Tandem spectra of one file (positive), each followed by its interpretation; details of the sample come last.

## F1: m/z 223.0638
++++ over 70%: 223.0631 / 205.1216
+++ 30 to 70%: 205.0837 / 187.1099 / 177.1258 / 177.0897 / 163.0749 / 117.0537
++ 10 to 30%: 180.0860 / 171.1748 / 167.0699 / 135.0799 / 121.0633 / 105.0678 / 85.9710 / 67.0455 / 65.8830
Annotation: Fragments with one fitting formula: 135.0799 C9H11O+, 117.0537 C5H9O3+. No confident formula. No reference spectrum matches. RT = 7.2 min

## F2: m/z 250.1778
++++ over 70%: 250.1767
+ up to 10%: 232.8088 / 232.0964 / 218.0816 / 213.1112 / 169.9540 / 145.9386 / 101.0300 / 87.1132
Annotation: Composition C13H25NNaO2+; not identified further. Another ion of the same compound would help confirm this. RT = 7.2 min

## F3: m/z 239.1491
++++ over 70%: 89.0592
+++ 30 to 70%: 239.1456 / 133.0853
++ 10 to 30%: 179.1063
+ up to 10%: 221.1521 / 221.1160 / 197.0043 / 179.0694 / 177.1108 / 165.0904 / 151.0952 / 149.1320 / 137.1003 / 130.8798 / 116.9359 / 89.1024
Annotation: Tentatively pentaethylene glycol, OCCOCCOCCOCCOCCO (C10H22O6, [M+H]+). Confidence 0.59. RT = 7.3 min.
Structure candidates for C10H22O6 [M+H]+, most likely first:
- pentaethylene glycol, OCCOCCOCCOCCOCCO 0.59
- other 0.41
Assigned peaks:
- 239.1456: C10H23O6+ (precursor)
- 177.1108: C8H17O4+
- 151.0952: C6H15O4+
- 133.0853: C6H13O3+
- 89.0592: C4H9O2+

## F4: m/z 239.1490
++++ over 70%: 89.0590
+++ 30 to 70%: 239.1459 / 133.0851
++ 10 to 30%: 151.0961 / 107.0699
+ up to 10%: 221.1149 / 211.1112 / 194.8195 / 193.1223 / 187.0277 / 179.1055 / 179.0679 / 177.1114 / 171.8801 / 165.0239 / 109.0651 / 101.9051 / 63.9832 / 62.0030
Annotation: Tentative composition C10H23O6+. This spectrum alone may not be enough to confirm it. Confidence 0.62. RT = 7.7 min.
Structure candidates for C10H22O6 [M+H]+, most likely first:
- pentaethylene glycol, OCCOCCOCCOCCOCCO 0.48
- other 0.52
Assigned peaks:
- 239.1459: C10H23O6+ (precursor)
- 177.1114: C8H17O4+
- 151.0961: C6H15O4+
- 133.0851: C6H13O3+
- 109.0651: C7H9O+
- 107.0699: C4H11O3+
- 89.0590: C4H9O2+

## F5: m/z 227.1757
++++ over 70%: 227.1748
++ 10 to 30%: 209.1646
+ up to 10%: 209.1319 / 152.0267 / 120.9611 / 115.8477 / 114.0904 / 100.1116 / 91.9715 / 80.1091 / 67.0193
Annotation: C12H23N2O2+; most likely C12H22N2O2 as [M+H]+. No structure assigned. Confidence 0.90. RT = 8.1 min.
Structure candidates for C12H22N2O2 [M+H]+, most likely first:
- 1,8-diazacyclotetradeca-7,14-diene-7,14-diol, OC1=NCCCCCC(O)=NCCCCC1 0.24
- 1,8-diazacyclotetradecane-2,7-dione, O=C1CCCCC(=O)NCCCCCCN1 0.11
- 6-(3,4,5,6-tetrahydro-2H-azepin-7-ylamino)hexanoic acid, O=C(O)CCCCCNC1=NCCCCC1 0.06
- other 0.59
Assigned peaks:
- 227.1748: C12H23N2O2+ (precursor)
- 209.1646: C12H21N2O+
- 114.0904: C6H12NO+
- 100.1116: C6H14N+

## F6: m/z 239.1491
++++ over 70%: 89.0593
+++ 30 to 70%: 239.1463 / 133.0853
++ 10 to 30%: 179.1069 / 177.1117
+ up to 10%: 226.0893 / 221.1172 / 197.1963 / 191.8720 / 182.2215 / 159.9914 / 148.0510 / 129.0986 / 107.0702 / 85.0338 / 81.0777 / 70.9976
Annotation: Tentatively pentaethylene glycol, OCCOCCOCCOCCOCCO or a related isomer (C10H22O6, [M+H]+). This scan alone may not settle the call. Confidence 0.57. RT = 8.3 min.
Structure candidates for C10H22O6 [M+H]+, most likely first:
- pentaethylene glycol, OCCOCCOCCOCCOCCO 0.38
- other 0.62
Assigned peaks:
- 239.1463: C10H23O6+ (precursor)
- 177.1117: C8H17O4+
- 133.0853: C6H13O3+
- 107.0702: C4H11O3+
- 89.0593: C4H9O2+

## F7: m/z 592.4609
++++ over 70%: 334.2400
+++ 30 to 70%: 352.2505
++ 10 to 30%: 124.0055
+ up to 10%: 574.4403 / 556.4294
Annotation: C32H66NO6S+; most likely C32H65NO6S as [M+H]+. No structure assigned. Likely class: Fatty Acyls. This scan alone may not settle the call. Confidence 0.89. RT = 9.0 min.
Structure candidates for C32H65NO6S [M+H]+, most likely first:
- CC(C)CCCCCCCCCCCC(O)C(CS(=O)(=O)O)NC(=O)C(O)CCCCCCCCCCC(C)C 0.19
- CCCCCCCCCCCCCCC(O)C(CS(=O)(=O)O)NC(=O)C(O)CCCCCCCCCCCCC 0.03
- other 0.78
Assigned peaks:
- 352.2505: C17H38NO4S+
- 334.2400: C17H36NO3S+
- 124.0055: C2H6NO3S+

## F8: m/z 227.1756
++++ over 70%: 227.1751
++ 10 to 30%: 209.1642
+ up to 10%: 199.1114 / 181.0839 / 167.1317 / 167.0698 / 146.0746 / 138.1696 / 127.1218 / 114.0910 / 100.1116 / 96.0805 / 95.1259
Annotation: C12H23N2O2+; most likely C12H22N2O2 as [M+H]+. No structure assigned. Confidence 0.89. RT = 9.5 min.
Structure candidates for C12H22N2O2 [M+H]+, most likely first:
- 1,8-diazacyclotetradeca-7,14-diene-7,14-diol, OC1=NCCCCCC(O)=NCCCCC1 0.24
- 1,8-diazacyclotetradecane-2,7-dione, O=C1CCCCC(=O)NCCCCCCN1 0.11
- 6-(3,4,5,6-tetrahydro-2H-azepin-7-ylamino)hexanoic acid, O=C(O)CCCCCNC1=NCCCCC1 0.06
- other 0.59
Assigned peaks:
- 227.1751: C12H23N2O2+ (precursor)
- 209.1642: C12H21N2O+
- 127.1218: C7H15N2+
- 114.0910: C6H12NO+
- 100.1116: C6H14N+
- 96.0805: C6H10N+

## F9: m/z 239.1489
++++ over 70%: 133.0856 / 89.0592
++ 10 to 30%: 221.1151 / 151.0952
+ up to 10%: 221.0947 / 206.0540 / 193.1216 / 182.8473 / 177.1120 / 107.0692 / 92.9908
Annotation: Tentative formulas, best first: C10H23O6+ 0.81. Top candidate: [M+H]+ of C10H22O6. Under C10H23O6+: main product ions: 177.1120 C8H17O4+, 151.0952 C6H15O4+, 133.0856 C6H13O3+, 107.0692 C4H11O3+, 89.0592 C4H9O2+. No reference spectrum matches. RT = 9.5 min

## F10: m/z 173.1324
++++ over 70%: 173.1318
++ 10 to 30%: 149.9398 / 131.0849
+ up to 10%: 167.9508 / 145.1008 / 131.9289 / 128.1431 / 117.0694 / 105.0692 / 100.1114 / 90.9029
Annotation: Composition C13H17+; not identified further. RT = 10.8 min

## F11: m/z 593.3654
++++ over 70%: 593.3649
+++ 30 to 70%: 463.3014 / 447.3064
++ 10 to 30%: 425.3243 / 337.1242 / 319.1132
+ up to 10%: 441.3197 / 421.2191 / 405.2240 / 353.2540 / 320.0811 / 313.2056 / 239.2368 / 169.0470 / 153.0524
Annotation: Tentative composition C31H54NaO9+. Confidence 0.82. RT = 10.8 min.
Assigned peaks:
- 593.3649: C31H54NaO9+ (precursor)
- 447.3064: C25H44NaO5+
- 441.3197: C25H45O6+
- 425.3243: C25H45O5+
- 421.2191: C21H34NaO7+
- 405.2240: C21H34NaO6+
- 337.1242: C15H22NaO7+
- 319.1132: C15H20NaO6+
- 239.2368: C16H31O+
- 169.0470: C6H10NaO4+
- 153.0524: C6H10NaO3+

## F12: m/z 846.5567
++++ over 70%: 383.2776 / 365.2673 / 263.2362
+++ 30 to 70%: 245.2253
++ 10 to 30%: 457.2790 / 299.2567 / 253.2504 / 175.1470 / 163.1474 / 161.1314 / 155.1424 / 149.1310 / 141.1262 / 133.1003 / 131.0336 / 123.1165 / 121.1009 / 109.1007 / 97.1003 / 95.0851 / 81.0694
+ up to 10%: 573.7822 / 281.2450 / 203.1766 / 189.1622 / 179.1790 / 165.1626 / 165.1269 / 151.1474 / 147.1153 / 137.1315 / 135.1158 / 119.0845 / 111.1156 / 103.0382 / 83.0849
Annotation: Fragments with one fitting formula: 165.1626 C12H21+, 165.1269 C11H17O+, 163.1474 C12H19+, 161.1314 C12H17+, 155.1424 C10H19O+, 151.1474 C11H19+, 137.1315 C10H17+, 135.1158 C10H15+, 133.1003 C10H13+, 123.1165 C9H15+, 121.1009 C9H13+, 119.0845 C9H11+, 111.1156 C8H15+, 109.1007 C8H13+, 103.0382 C4H7O3+, 97.1003 C7H13+, 95.0851 C7H11+, 83.0849 C6H11+, 81.0694 C6H9+. No confident formula. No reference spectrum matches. RT = 11.1 min

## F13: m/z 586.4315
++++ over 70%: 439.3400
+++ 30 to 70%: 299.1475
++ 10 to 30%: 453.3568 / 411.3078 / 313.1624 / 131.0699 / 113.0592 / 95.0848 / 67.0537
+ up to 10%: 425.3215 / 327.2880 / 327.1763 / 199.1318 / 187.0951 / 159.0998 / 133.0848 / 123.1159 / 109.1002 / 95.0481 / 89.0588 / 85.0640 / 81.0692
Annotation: Tentative composition C32H60NO8+. RT = 11.2 min.
Assigned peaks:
- 453.3568: C27H49O5+
- 439.3400: C26H47O5+
- 411.3078: C24H43O5+
- 327.2880: C20H39O3+
- 313.1624: C16H25O6+
- 299.1475: C15H23O6+
- 199.1318: C11H19O3+
- 187.0951: C9H15O4+
- 159.0998: C8H15O3+
- 131.0699: C6H11O3+
- 123.1159: C9H15+
- 113.0592: C6H9O2+
- 109.1002: C8H13+
- 95.0848: C7H11+
- 95.0481: C6H7O+
- 85.0640: C5H9O+
- 81.0692: C6H9+
- 67.0537: C5H7+

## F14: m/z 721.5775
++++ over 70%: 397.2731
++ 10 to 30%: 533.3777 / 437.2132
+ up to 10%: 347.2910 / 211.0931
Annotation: Tentative composition C42H82NaO5S+. Another ion of the same compound would help confirm this. Confidence 0.63. RT = 11.4 min.
Assigned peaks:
- 397.2731: C21H42NaO3S+
- 347.2910: C21H40NaO2+
- 211.0931: C9H16NaO4+

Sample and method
Instrument: LTQ Orbitrap Elite
Run type: blank
Dataset: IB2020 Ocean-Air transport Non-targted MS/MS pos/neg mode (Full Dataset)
